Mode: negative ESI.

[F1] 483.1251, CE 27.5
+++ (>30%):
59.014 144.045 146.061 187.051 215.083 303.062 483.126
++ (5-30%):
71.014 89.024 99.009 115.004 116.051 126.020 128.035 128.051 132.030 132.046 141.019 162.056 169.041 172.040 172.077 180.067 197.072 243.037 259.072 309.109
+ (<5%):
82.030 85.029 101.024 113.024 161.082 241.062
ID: Tentatively O=C(O)CC(NC(=O)CC1(OC2OC(CO)C(O)C(O)C2O)C(=O)Nc2ccccc21)C(=O)O or a related isomer (C20H24N2O12, [M-H]-). Class: Carboxylic acids and derivatives. Confidence 0.59.
Candidates for C20H24N2O12 [M-H]-, with the chance of each: O=C(O)CC(NC(=O)CC1(OC2OC(CO)C(O)C(O)C2O)C(=O)Nc2ccccc21)C(=O)O, p=59% | something else, p=41%
Peak formulas, by exact mass: 59.014 C2H3O2- | 71.014 C3H3O2- | 82.030 C4H4NO- | 85.029 C4H5O2- | 89.024 C3H5O3- | 99.009 C4H3O3- | 101.024 C4H5O3- | 113.024 C5H5O3- | 115.004 C4H3O4- | 116.051 C8H6N- | 126.020 C5H4NO3- | 128.035 C5H6NO3- | 128.051 C9H6N- | 132.030 C4H6NO4- | 132.046 C8H6NO- | 141.019 C6H5O4- | 144.045 C9H6NO- | 146.061 C9H8NO- | 161.082 C7H13O4- | 162.056 C9H8NO2- | 172.040 C10H6NO2- | 172.077 C11H10NO- | 180.067 C9H10NO3- | 187.051 C10H7N2O2- | 197.072 C12H9N2O- | 215.083 C12H11N2O2- | 241.062 C13H9N2O3- | 259.072 C13H11N2O4- | 303.062 C14H11N2O6- (loss of C6H12O6) | 309.109 C14H17N2O6- (loss of C6H6O6) | 483.126 C20H23N2O12- (precursor)

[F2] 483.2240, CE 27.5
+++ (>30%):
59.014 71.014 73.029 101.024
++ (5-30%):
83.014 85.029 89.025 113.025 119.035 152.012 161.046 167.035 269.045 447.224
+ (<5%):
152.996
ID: Tentative composition C24H35O10-. Confidence 0.64.
Peak formulas, by exact mass: 59.014 C2H3O2- | 71.014 C3H3O2- | 73.029 C3H5O2- | 83.014 C4H3O2- | 85.029 C4H5O2- | 89.025 C3H5O3- | 101.024 C4H5O3- | 113.025 C5H5O3- | 119.035 C4H7O4- | 161.046 C6H9O5- | 167.035 C8H7O4-

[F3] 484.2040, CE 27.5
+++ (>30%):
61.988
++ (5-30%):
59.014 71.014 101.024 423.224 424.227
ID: By mass alone: 101.024 C4H5O3-, 71.014 C3H3O2-, 59.014 C2H3O2-. No confident formula. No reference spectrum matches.

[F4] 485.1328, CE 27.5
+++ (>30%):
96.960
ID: Formula candidates: C18H29O13S- 0.17. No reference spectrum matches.

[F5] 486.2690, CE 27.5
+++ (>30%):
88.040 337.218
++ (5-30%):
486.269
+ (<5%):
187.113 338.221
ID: By mass alone: 88.040 C3H6NO2-. Formula candidates: C28H40NO4S- 0.17. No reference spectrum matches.

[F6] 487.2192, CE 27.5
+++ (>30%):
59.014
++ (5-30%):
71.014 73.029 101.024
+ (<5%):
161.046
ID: Tentative composition C23H35O11-. Confidence 0.83.
Peak formulas, by exact mass: 59.014 C2H3O2- | 71.014 C3H3O2- | 73.029 C3H5O2- | 101.024 C4H5O3- | 161.046 C6H9O5-

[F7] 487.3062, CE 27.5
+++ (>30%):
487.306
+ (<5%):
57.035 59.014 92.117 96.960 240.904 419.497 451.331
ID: Tentative composition C29H43O6-.

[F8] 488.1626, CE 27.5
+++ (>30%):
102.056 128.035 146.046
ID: By mass alone: 146.046 C5H8NO4-, 128.035 C5H6NO3-, 102.056 C4H8NO2-. Formula candidates: C28H27NO5P- 0.14. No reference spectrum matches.

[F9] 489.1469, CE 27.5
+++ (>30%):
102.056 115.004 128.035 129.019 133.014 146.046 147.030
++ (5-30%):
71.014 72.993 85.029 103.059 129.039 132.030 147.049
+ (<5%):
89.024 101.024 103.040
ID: By mass alone: 146.046 C5H8NO4-, 129.019 C5H5O4-, 128.035 C5H6NO3-, 115.004 C4H3O4-, 102.056 C4H8NO2-, 85.029 C4H5O2-, 72.993 C2HO3-, 71.014 C3H3O2-. Formula candidates: C27H22FN2O6- 0.22. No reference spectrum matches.

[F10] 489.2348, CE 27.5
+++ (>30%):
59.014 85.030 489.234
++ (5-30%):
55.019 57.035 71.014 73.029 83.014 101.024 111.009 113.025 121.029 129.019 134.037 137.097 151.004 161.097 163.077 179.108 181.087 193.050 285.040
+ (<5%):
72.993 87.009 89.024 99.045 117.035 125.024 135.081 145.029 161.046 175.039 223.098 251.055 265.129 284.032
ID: Tentative composition C23H37O11-. Confidence 0.83.
Peak formulas, by exact mass: 55.019 C3H3O- | 57.035 C3H5O- | 59.014 C2H3O2- | 71.014 C3H3O2- | 72.993 C2HO3- | 73.029 C3H5O2- | 83.014 C4H3O2- | 85.030 C4H5O2- | 87.009 C3H3O3- | 89.024 C3H5O3- | 99.045 C5H7O2- | 101.024 C4H5O3- | 111.009 C5H3O3- | 113.025 C5H5O3- | 117.035 C8H5O- | 121.029 C7H5O2- | 125.024 C6H5O3- | 129.019 C5H5O4- | 134.037 C8H6O2-• | 135.081 C9H11O- | 137.097 C9H13O- | 145.029 C9H5O2- | 161.046 C6H9O5- | 161.097 C11H13O- | 163.077 C10H11O2- | 175.039 C10H7O3- | 179.108 C11H15O2- | 181.087 C10H13O3- | 193.050 C10H9O4- | 223.098 C12H15O4- | 251.055 C12H11O6- | 265.129 C11H21O7- | 489.234 C23H37O11- (precursor)

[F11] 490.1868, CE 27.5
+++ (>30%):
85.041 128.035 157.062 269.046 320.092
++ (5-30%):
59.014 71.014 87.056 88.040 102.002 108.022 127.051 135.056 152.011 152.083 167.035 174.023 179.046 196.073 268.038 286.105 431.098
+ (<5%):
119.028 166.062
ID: By mass alone: 157.062 C6H9N2O3-, 152.083 C7H10N3O-, 128.035 C5H6NO3-, 127.051 C5H7N2O2-, 88.040 C3H6NO2-, 87.056 C3H7N2O-, 85.041 C3H5N2O-, 71.014 C3H3O2-, 59.014 C2H3O2-. Formula candidates: C20H32N3O9S- 0.46. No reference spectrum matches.

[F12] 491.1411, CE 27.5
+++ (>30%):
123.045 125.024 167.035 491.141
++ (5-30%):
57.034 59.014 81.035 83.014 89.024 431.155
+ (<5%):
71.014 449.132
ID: Tentatively COc1cc(C(=O)OCC2OC(OC3OC(CO)C(O)C(O)C3O)C(O)C(O)C2O)ccc1O or a related isomer (C20H28O14, [M-H]-). Confidence 0.51.
Candidates for C20H28O14 [M-H]-, with the chance of each: 6-O-Vanilloylsucrose, COc1cc(C(=O)OCC2OC(OC3(CO)OC(CO)C(O)C3O)C(O)C(O)C2O)ccc1O, p=12% | COc1cc(C(=O)OCC2OC(OC3OC(CO)C(O)C(O)C3O)C(O)C(O)C2O)ccc1O, p=9% | COc1cc(C(=O)OC2OC(COC3OC(CO)C(O)C(O)C3O)C(O)C(O)C2O)ccc1O (in silico), p=3% | something else, p=76%
Peak formulas, by exact mass: 57.034 C3H5O- | 59.014 C2H3O2- | 71.014 C3H3O2- | 81.035 C5H5O- | 83.014 C4H3O2- | 89.024 C3H5O3- | 123.045 C7H7O2- | 125.024 C6H5O3- | 167.035 C8H7O4- | 491.141 C20H27O14- (precursor)

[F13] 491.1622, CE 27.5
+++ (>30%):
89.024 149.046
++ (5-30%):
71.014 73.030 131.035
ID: By mass alone: 149.046 C5H9O5-, 131.035 C5H7O4-, 89.024 C3H5O3-, 73.030 C3H5O2-, 71.014 C3H3O2-. Often a marker: 89.024 (lactate); isomers are possible. No confident formula. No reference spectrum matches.

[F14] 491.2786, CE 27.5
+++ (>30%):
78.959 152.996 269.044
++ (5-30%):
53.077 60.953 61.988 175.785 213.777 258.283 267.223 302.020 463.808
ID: Tentative composition C24H44O8P-.

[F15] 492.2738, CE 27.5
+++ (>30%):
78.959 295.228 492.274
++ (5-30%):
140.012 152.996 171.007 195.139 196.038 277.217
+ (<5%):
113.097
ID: Tentatively the lipid LPE 18:2;O (C23H44NO8P, [M-H]-). Confidence 0.89.
Peak formulas, by exact mass: 78.959 O3P- | 113.097 C7H13O- | 140.012 C2H7NO4P- | 152.996 C3H6O5P- | 171.007 C3H8O6P- | 195.139 C12H19O2- | 196.038 C5H11NO5P- | 277.217 C18H29O2- | 295.228 C18H31O3- (loss of C5H12NO5P) | 492.274 C23H43NO8P- (precursor)

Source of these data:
Study organism: Glycine max
Acquired on: Q Exactive
Study: Reference metabolome of Glycine max, several tissues, redundant spectra removed
